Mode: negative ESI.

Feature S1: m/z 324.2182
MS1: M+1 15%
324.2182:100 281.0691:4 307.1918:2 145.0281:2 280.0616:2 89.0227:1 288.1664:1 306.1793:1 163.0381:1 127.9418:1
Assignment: Best ion formula, uncertain: C18H30NO4-. Observed at 1.0 min. CE 21.5.

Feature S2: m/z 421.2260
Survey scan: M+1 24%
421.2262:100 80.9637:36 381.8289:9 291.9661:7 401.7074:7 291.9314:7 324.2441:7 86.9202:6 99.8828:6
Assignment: The ion is C20H37O7S-. This scan alone may not settle the call. Observed at 1.4 min. CE 21.5.

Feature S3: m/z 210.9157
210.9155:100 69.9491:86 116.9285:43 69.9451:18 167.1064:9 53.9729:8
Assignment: Likely inorganic or metal-containing ion. Confidence 0.65. Observed at 1.5 min. CE 21.5.

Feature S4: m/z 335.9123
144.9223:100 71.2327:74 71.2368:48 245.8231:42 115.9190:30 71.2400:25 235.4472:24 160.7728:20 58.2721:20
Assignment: Likely inorganic or metal-containing ion. This scan alone may not settle the call. Confidence 0.78. Observed at 1.9 min. CE 21.5.

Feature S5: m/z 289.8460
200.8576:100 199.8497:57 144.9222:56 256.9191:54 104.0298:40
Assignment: Likely inorganic or metal-containing ion. Confidence 0.65. Observed at 2.2 min. CE 21.5.

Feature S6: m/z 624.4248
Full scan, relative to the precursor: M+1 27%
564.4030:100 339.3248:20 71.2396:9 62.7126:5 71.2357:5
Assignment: The ion is C31H63NO9P-. Confidence 0.97. Observed at 8.2 min. CE 21.5.
Fragment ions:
564.4030: C29H59NO7P- loss of C2H4O2

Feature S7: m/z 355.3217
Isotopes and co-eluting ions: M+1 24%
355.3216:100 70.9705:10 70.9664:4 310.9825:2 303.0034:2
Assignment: Best ion formula, uncertain: C22H43O3-. Observed at 9.7 min. CE 21.5.

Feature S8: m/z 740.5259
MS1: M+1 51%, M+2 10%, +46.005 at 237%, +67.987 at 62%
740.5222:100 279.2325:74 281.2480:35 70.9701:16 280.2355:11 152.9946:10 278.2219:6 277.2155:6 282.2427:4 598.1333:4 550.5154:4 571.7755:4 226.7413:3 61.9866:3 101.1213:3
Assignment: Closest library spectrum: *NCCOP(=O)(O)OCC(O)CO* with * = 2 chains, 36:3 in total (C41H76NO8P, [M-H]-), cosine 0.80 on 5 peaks; too weak to name it. Observed at 10.9 min. CE 21.5.

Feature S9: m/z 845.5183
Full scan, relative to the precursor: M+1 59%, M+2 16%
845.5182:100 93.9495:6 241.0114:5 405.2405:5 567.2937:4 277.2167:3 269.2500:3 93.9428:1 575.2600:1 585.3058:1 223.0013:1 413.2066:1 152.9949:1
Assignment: The ion is C44H78O13P-. Likely class: Glycerophospholipids. Confidence 0.99. Observed at 11.2 min. CE 21.5.
Fragment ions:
845.5182: C44H78O13P- precursor
567.2937: C26H48O11P-
405.2405: C20H38O6P-
277.2167: C18H29O2-
241.0114: C6H10O8P-
223.0013: C6H8O7P-
152.9949: C3H6O5P-

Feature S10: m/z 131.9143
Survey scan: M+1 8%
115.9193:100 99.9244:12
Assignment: Likely inorganic or metal-containing ion. Confidence 0.65. Observed at 14.0 min. CE 21.5.

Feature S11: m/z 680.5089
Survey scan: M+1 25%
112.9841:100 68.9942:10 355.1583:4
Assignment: Likely inorganic or metal-containing ion. Confidence 0.65. Observed at 14.1 min. CE 21.5.

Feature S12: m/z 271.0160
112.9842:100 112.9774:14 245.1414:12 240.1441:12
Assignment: Likely inorganic or metal-containing ion. Confidence 0.65. Observed at 14.9 min. CE 21.5.

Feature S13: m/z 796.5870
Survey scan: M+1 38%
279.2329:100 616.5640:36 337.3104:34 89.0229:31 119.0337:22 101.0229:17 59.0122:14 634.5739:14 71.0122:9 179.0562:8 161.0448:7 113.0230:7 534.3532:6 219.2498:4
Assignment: Likely formula C45H84NO8P ([M-H]-, ion C45H83NO8P-). Observed at 17.9 min. CE 21.5.

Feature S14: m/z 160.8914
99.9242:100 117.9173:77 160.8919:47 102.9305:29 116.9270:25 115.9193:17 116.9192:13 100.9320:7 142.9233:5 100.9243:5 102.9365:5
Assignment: Likely inorganic or metal-containing ion. Confidence 0.80. The spectrum may be mixed. Observed at 18.2 min. CE 21.5.

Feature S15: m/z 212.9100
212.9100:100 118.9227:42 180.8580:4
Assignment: Likely inorganic or metal-containing ion. Confidence 0.80. Observed at 18.7 min. CE 21.5.

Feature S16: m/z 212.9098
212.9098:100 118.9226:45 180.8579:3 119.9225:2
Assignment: Likely inorganic or metal-containing ion. Confidence 0.80. Observed at 19.0 min. CE 21.5.

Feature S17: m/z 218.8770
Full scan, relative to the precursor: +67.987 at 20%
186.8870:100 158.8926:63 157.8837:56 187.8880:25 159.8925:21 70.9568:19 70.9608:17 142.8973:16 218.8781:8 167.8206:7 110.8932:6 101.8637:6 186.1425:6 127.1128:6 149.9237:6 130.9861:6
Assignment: Likely inorganic or metal-containing ion. Confidence 0.80. Observed at 19.1 min. CE 21.5.

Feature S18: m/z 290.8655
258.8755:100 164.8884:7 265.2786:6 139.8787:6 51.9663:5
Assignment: Likely inorganic or metal-containing ion. Confidence 0.65. Observed at 21.2 min. CE 21.5.

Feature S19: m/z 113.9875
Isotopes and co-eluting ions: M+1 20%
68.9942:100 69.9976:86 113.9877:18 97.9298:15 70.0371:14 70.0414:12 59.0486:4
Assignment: Losses from the precursor: CO2 to 69.9976. Observed at 23.0 min. CE 21.5.

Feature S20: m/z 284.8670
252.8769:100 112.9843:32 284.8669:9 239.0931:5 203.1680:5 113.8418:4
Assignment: Likely inorganic or metal-containing ion. Confidence 0.65. Observed at 26.0 min. CE 21.5.

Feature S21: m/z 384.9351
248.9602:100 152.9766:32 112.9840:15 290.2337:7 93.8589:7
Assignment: Likely inorganic or metal-containing ion. Confidence 0.80. Observed at 26.8 min. CE 21.5.

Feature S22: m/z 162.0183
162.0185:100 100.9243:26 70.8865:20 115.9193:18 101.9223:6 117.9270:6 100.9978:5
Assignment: Likely inorganic or metal-containing ion. Confidence 0.80. The spectrum may be mixed. Observed at 27.3 min. CE 21.5.

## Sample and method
Source: Solanum lycopersicum
Mass spectrometer: Thermo Q Exactive Plus Orbitrap
Study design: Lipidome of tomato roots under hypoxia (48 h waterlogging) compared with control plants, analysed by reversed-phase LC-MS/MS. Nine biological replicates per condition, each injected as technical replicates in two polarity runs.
This injection: extract: isopropanol/chloroform/methanol lipid extraction; material: roots; treatment: hypoxia (48 h waterlogging); strain: Moneymaker; method: C30 reversed phase, negative mode
Study: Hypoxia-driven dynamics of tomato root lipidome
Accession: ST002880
